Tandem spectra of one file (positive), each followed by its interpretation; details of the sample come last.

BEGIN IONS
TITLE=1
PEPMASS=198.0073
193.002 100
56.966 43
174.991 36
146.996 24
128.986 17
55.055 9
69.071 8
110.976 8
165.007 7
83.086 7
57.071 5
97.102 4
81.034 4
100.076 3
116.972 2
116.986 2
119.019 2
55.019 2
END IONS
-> Likely calcium adduct ion: CaC6H8NO4+. Estimated probability 0.94. Energy setting: 27.5.

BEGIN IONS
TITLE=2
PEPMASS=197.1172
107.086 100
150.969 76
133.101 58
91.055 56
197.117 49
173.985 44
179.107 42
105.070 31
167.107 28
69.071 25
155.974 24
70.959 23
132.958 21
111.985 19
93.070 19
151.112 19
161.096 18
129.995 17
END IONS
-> Likely Loliolide, CC1(C)CC(O)CC2(C)OC(=O)C=C12 (C11H16O3, [M+H]+). Estimated probability 0.71. Energy setting: 27.5.
Structure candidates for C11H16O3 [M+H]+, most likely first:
  Loliolide, CC1(C)CC(O)CC2(C)OC(=O)C=C12 (0.71)
  CC1C2CC(C1CO)C1C(=O)OCC21 (0.05)
  none of these (0.24)
Assigned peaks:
  69.071 C5H9+ (loss of C6H8O3)
  91.055 C7H7+ (loss of C4H10O3)
  93.070 C7H9+ (loss of C4H8O3)
  105.070 C8H9+ (loss of C3H8O3)
  107.086 C8H11+ (loss of C3H6O3)
  133.101 C10H13+ (loss of CH2O2 + H2O)
  151.112 C10H15O+ (loss of CH2O2)
  161.096 C11H13O+ (loss of 2 H2O)
  167.107 C10H15O2+ (loss of CH2O)
  179.107 C11H15O2+ (loss of H2O)
  197.117 C11H17O3+ precursor

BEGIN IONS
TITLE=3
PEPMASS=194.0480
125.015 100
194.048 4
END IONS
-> Likely formula C9H8ClN3 ([M+H]+, ion C9H9ClN3+). Estimated probability 0.89. Energy setting: 27.5.
Structure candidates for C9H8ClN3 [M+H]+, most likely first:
  1-[(4-chlorophenyl)methyl]-1,2,4-triazole, Clc1ccc(Cn2cncn2)cc1 (0.26)
  1-[(4-chlorophenyl)methyl]triazole, Clc1ccc(Cn2ccnn2)cc1 (0.08)
  none of these (0.66)
Assigned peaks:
  125.015 C7H6Cl+ (loss of C2H3N3)
  194.048 C9H9ClN3+ precursor

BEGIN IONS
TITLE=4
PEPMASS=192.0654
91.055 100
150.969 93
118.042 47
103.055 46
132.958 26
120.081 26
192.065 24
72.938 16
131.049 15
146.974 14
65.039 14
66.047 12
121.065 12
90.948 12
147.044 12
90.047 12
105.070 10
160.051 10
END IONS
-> Likely formula C10H9NO3 ([M+H]+, ion C10H10NO3+). Estimated probability 0.77. Energy setting: 27.5.
Assigned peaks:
  65.039 C5H5+ (loss of C5H5NO3)
  90.047 C7H6+•
  91.055 C7H7+ (loss of C3H3NO3)
  103.055 C8H7+ (loss of C2H3NO3)
  105.070 C8H9+ (loss of C2HNO3)
  118.042 C8H6O+•
  120.081 C8H10N+ (loss of C2O3)
  121.065 C8H9O+ (loss of C2HNO2)
  131.049 C9H7O+ (loss of CH3NO2)
  147.044 C9H7O2+ (loss of CH3NO)
  192.065 C10H10NO3+ precursor

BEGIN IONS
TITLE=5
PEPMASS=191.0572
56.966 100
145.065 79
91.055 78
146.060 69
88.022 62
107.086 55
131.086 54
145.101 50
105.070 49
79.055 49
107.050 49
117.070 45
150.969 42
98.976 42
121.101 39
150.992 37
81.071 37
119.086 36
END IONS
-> Low-mass fragments fit 145.065 C10H9O+, 117.070 C9H9+, 81.071 C6H9+, 79.055 C6H7+. No confident formula. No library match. Energy setting: 27.5.

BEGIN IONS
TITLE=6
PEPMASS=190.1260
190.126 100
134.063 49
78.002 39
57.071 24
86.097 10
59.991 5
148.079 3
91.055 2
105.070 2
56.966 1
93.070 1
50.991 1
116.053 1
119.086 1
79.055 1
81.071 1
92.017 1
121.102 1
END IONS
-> Likely formula C9H19NOS ([M+H]+, ion C9H20NOS+). Estimated probability 0.85. Energy setting: 27.5.
Assigned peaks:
  57.071 C4H9+ (loss of C5H11NOS)
  59.991 CH2NS+ (loss of C8H18O)
  78.002 CH4NOS+ (loss of C8H16)
  86.097 C5H12N+ (loss of C4H8OS)
  91.055 C7H7+ (loss of C2H13NOS)
  134.063 C5H12NOS+ (loss of C4H8)
  148.079 C6H14NOS+ (loss of C3H6)
  190.126 C9H20NOS+ precursor

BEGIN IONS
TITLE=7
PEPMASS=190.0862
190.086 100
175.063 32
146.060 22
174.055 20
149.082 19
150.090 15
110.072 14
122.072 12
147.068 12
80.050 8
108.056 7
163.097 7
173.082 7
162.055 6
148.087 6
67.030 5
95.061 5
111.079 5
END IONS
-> Likely formula C11H11NO2 ([M+H]+, ion C11H12NO2+). Energy setting: 27.5.

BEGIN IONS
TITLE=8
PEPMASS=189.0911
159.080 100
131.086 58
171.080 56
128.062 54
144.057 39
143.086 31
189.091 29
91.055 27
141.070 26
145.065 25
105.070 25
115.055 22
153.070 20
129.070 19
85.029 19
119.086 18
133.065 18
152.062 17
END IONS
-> Mass differences fit H2O to 171.080, CH2O to 159.080, 2 H2O to 153.070, CH2O2 to 143.086. Low-mass fragments fit 159.080 C11H11O+, 145.065 C10H9O+, 143.086 C11H11+, 141.070 C11H9+, 133.065 C9H9O+, 131.086 C10H11+, 129.070 C10H9+, 119.086 C9H11+, 115.055 C9H7+, 105.070 C8H9+, 91.055 C7H7+, 85.029 C4H5O2+. No confident formula. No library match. Energy setting: 27.5.

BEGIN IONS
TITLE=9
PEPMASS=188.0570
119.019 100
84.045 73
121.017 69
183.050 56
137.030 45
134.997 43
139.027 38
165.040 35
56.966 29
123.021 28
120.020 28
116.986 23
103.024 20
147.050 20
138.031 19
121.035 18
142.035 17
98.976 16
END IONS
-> Low-mass fragments fit 84.045 C4H6NO+. No confident formula. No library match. Energy setting: 27.5.

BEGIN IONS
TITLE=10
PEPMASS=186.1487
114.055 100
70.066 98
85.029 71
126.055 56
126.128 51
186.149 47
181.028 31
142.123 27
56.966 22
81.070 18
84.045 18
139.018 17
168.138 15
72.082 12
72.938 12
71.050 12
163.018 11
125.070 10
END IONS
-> Likely formula C10H19NO2 ([M+H]+, ion C10H20NO2+). Estimated probability 0.72. Energy setting: 27.5.
Assigned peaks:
  70.066 C4H8N+ (loss of C6H12O2)
  71.050 C4H7O+ (loss of C6H13NO)
  72.082 C4H10N+ (loss of C6H10O2)
  81.070 C6H9+ (loss of C4H11NO2)
  84.045 C4H6NO+ (loss of C6H14O)
  85.029 C4H5O2+ (loss of C6H15N)
  114.055 C5H8NO2+ (loss of C5H12)
  126.128 C8H16N+ (loss of C2H4O2)
  142.123 C8H16NO+ (loss of C2H4O)
  168.138 C10H18NO+ (loss of H2O)
  186.149 C10H20NO2+ precursor

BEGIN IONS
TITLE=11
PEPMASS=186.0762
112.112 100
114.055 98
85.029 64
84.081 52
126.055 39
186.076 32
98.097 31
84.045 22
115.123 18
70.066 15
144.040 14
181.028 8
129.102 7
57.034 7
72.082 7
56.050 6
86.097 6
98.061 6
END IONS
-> Ion formula probably C8H12NO4+. Estimated probability 0.88. Energy setting: 27.5.
Assigned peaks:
  56.050 C3H6N+ (loss of C5H6O4)
  57.034 C3H5O+ (loss of C5H7NO3)
  70.066 C4H8N+ (loss of C4H4O4)
  72.082 C4H10N+ (loss of C4H2O4)
  84.045 C4H6NO+ (loss of C4H6O3)
  84.081 C5H10N+ (loss of C3H2O4)
  85.029 C4H5O2+ (loss of C4H7NO2)
  86.097 C5H12N+ (loss of C3O4)
  98.061 C5H8NO+ (loss of C3H4O3)
  98.097 C6H12N+ (loss of C2O4)
  114.055 C5H8NO2+ (loss of C3H4O2)
  126.055 C6H8NO2+ (loss of C2H4O2)
  186.076 C8H12NO4+ precursor

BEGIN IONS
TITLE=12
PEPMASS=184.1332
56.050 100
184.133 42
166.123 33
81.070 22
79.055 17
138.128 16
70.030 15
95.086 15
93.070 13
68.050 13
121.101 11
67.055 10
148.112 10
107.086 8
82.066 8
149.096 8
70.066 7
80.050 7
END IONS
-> Likely formula C10H17NO2 ([M+H]+, ion C10H18NO2+). Estimated probability 0.84. Energy setting: 27.5.
Assigned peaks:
  56.050 C3H6N+ (loss of C7H12O2)
  67.055 C5H7+ (loss of C5H11NO2)
  68.050 C4H6N+ (loss of C6H12O2)
  70.030 C3H4NO+ (loss of C7H14O)
  70.066 C4H8N+ (loss of C6H10O2)
  79.055 C6H7+ (loss of C4H11NO2)
  80.050 C5H6N+ (loss of C5H12O2)
  81.070 C6H9+ (loss of C4H9NO2)
  82.066 C5H8N+ (loss of C5H10O2)
  93.070 C7H9+ (loss of C3H9NO2)
  95.086 C7H11+ (loss of C3H7NO2)
  107.086 C8H11+ (loss of C2H7NO2)
  121.101 C9H13+ (loss of CH5NO2)
  138.128 C9H16N+ (loss of CH2O2)
  148.112 C10H14N+ (loss of 2 H2O)
  149.096 C10H13O+ (loss of H2O + NH3)
  166.123 C10H16NO+ (loss of H2O)
  184.133 C10H18NO2+ precursor

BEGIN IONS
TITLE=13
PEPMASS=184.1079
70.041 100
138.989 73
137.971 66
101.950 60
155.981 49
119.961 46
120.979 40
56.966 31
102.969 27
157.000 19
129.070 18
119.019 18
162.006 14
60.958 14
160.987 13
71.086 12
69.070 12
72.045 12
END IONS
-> Likely formula C8H13N3O2 ([M+H]+, ion C8H14N3O2+). Much of the strong signal is not assigned to this ion. Energy setting: 27.5.

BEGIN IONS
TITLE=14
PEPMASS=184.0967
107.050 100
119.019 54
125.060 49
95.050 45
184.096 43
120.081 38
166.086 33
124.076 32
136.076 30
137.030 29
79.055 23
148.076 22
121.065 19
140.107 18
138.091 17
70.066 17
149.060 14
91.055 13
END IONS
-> Likely formula C9H13NO3 ([M+H]+, ion C9H14NO3+). Estimated probability 0.72. Energy setting: 27.5.
Assigned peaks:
  70.066 C4H8N+ (loss of C5H6O3)
  79.055 C6H7+ (loss of C3H7NO3)
  91.055 C7H7+ (loss of C2H7NO3)
  95.050 C6H7O+ (loss of C3H7NO2)
  107.050 C7H7O+ (loss of C2H7NO2)
  120.081 C8H10N+ (loss of CH2O2 + H2O)
  121.065 C8H9O+ (loss of CH5NO2)
  124.076 C7H10NO+ (loss of C2H4O2)
  125.060 C7H9O2+ (loss of C2H5NO)
  136.076 C8H10NO+ (loss of CH4O2)
  138.091 C8H12NO+ (loss of CH2O2)
  140.107 C8H14NO+ (loss of CO2)
  148.076 C9H10NO+ (loss of 2 H2O)
  149.060 C9H9O2+ (loss of H2O + NH3)
  166.086 C9H12NO2+ (loss of H2O)
  184.096 C9H14NO3+ precursor

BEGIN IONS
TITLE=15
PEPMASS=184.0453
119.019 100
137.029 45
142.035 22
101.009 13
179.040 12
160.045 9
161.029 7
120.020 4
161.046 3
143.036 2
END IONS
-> Likely magnesium adduct ion: MgC6H10NO4+. Estimated probability 0.63. Energy setting: 27.5.

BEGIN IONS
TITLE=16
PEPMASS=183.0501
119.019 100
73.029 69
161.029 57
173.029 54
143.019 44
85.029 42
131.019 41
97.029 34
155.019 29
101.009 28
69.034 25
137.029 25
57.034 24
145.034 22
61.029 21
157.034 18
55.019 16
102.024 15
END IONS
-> Mass differences fit C2H4 to 155.019. Low-mass fragments fit 73.029 C3H5O2+, 69.034 C4H5O+. No confident formula. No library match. Energy setting: 27.5.

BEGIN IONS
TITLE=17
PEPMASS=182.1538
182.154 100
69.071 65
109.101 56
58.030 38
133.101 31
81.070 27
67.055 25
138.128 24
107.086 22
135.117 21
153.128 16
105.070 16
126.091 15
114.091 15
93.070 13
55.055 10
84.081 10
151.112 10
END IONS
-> Likely formula C11H19NO ([M+H]+, ion C11H20NO+). Estimated probability 0.84. Energy setting: 27.5.
Assigned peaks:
  55.055 C4H7+ (loss of C7H13NO)
  58.030 C2H4NO+ (loss of C9H16)
  67.055 C5H7+ (loss of C6H13NO)
  69.071 C5H9+ (loss of C6H11NO)
  81.070 C6H9+ (loss of C5H11NO)
  84.081 C5H10N+ (loss of C6H10O)
  93.070 C7H9+ (loss of C4H11NO)
  105.070 C8H9+ (loss of C3H11NO)
  107.086 C8H11+ (loss of C3H9NO)
  109.101 C8H13+ (loss of C3H7NO)
  114.091 C6H12NO+ (loss of C5H8)
  126.091 C7H12NO+ (loss of C4H8)
  133.101 C10H13+ (loss of CH7NO)
  135.117 C10H15+ (loss of CH5NO)
  138.128 C9H16N+ (loss of C2H4O)
  151.112 C10H15O+ (loss of CH5N)
  153.128 C10H17O+ (loss of CH3N)
  182.154 C11H20NO+ precursor

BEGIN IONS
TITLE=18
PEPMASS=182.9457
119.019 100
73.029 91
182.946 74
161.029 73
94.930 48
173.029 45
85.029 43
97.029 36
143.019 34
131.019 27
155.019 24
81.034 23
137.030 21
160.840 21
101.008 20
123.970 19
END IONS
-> No confident formula. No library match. Energy setting: 27.5.

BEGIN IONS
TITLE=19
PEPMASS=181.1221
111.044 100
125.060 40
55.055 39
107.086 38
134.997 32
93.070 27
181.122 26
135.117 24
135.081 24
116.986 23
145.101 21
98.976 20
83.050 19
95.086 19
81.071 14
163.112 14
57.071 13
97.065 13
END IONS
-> Likely formula C11H16O2 ([M+H]+, ion C11H17O2+). Estimated probability 0.83. Energy setting: 27.5.
Assigned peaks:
  55.055 C4H7+ (loss of C7H10O2)
  57.071 C4H9+ (loss of C7H8O2)
  81.071 C6H9+ (loss of C5H8O2)
  83.050 C5H7O+ (loss of C6H10O)
  93.070 C7H9+ (loss of C4H8O2)
  95.086 C7H11+ (loss of C4H6O2)
  97.065 C6H9O+ (loss of C5H8O)
  107.086 C8H11+ (loss of C3H6O2)
  111.044 C6H7O2+ (loss of C5H10)
  125.060 C7H9O2+ (loss of C4H8)
  135.081 C9H11O+ (loss of C2H6O)
  135.117 C10H15+ (loss of CH2O2)
  145.101 C11H13+ (loss of 2 H2O)
  163.112 C11H15O+ (loss of H2O)
  181.122 C11H17O2+ precursor

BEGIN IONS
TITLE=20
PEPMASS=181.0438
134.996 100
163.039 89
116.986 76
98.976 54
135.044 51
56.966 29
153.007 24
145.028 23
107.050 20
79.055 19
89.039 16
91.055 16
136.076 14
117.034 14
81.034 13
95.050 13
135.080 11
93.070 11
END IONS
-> Low-mass fragments fit 107.050 C7H7O+, 95.050 C6H7O+, 93.070 C7H9+, 91.055 C7H7+, 89.039 C7H5+, 81.034 C5H5O+, 79.055 C6H7+. No confident formula. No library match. Energy setting: 27.5.

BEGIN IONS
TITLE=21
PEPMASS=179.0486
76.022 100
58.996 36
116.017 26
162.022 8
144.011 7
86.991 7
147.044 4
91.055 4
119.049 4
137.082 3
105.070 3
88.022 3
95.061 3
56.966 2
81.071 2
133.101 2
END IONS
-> [M+H]+ of C5H10N2O3S; probably Cys-gly, NC(CS)C(=O)NCC(=O)O or a near isomer. Class: Carboxylic acids and derivatives. Estimated probability 0.81. Energy setting: 27.5.
Structure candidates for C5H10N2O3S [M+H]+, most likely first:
  Cys-gly, NC(CS)C(=O)NCC(=O)O (0.81)
  none of these (0.19)
Assigned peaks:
  58.996 C2H3S+ (loss of C3H8N2O3)
  76.022 C2H6NS+ (loss of C3H5NO3)
  86.991 C3H3OS+ (loss of C2H8N2O2)
  116.017 C4H6NOS+ (loss of CH5NO2)
  144.011 C5H6NO2S+ (loss of H2O + NH3)
  162.022 C5H8NO3S+ (loss of NH3)

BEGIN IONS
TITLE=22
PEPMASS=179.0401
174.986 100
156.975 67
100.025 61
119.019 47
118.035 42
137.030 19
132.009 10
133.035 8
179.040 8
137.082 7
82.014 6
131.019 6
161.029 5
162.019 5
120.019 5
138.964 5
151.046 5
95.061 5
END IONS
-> Mass differences fit C2H2O to 137.030, C2H4O2 to 119.019. No confident formula. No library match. Energy setting: 27.5.

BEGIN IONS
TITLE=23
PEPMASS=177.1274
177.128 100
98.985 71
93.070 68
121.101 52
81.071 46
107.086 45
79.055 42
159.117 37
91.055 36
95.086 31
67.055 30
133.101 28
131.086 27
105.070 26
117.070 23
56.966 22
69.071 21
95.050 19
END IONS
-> Ion formula C12H17O+; adduct and structure open. Estimated probability 1.00. Energy setting: 27.5.
Assigned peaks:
  67.055 C5H7+ (loss of C7H10O)
  69.071 C5H9+ (loss of C7H8O)
  79.055 C6H7+ (loss of C6H10O)
  81.071 C6H9+ (loss of C6H8O)
  91.055 C7H7+ (loss of C5H10O)
  93.070 C7H9+ (loss of C5H8O)
  95.050 C6H7O+ (loss of C6H10)
  95.086 C7H11+ (loss of C5H6O)
  105.070 C8H9+ (loss of C4H8O)
  107.086 C8H11+ (loss of C4H6O)
  117.070 C9H9+ (loss of C3H8O)
  121.101 C9H13+ (loss of C3H4O)
  131.086 C10H11+ (loss of C2H6O)
  133.101 C10H13+ (loss of C2H4O)
  159.117 C12H15+ (loss of H2O)
  177.128 C12H17O+ precursor

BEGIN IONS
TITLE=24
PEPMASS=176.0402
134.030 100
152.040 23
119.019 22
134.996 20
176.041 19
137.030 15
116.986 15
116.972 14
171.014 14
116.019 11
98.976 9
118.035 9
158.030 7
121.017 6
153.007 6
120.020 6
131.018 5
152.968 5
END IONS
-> Mass differences fit C2H2O to 134.030, C2H4O2 to 116.019. No confident formula. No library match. Energy setting: 27.5.

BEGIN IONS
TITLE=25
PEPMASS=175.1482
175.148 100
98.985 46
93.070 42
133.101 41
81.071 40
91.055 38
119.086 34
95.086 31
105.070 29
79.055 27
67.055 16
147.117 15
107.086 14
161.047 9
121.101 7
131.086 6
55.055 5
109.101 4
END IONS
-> Ion formula C13H19+; adduct and structure open. Estimated probability 0.98. Energy setting: 27.5.
Structure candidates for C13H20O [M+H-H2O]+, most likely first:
  Ionone, CC(=O)C=CC1C(C)=CCCC1(C)C (0.10)
  2,4,7-Tridecatrienal, CCCCCC=CCC=CC=CC=O (0.06)
  CCC=CC=CC=CC=CC(O)CC (in silico) (0.04)
  6-prop-1-en-2-yl-2,3,4,4a,5,6,7,8-octahydronaphthalen-2-ol, C=C(C)C1CCC2=CC(O)CCC2C1 (0.04)
  C=CC=CCC(O)C=CC=CCCC (in silico) (0.03)
  none of these (0.73)
Assigned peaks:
  55.055 C4H7+ (loss of C9H12)
  67.055 C5H7+ (loss of C8H12)
  79.055 C6H7+ (loss of C7H12)
  81.071 C6H9+ (loss of C7H10)
  91.055 C7H7+ (loss of C6H12)
  93.070 C7H9+ (loss of C6H10)
  95.086 C7H11+ (loss of C6H8)
  105.070 C8H9+ (loss of C5H10)
  107.086 C8H11+ (loss of C5H8)
  109.101 C8H13+ (loss of C5H6)
  119.086 C9H11+ (loss of C4H8)
  121.101 C9H13+ (loss of C4H6)
  131.086 C10H11+ (loss of C3H8)
  133.101 C10H13+ (loss of C3H6)
  147.117 C11H15+ (loss of C2H4)
  175.148 C13H19+ precursor

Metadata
Source given for the study: Cucurbita moschata
MS platform: Q Exactive
Dataset: Reference metabolome of Cucurbita moschata, several tissues, redundant spectra removed
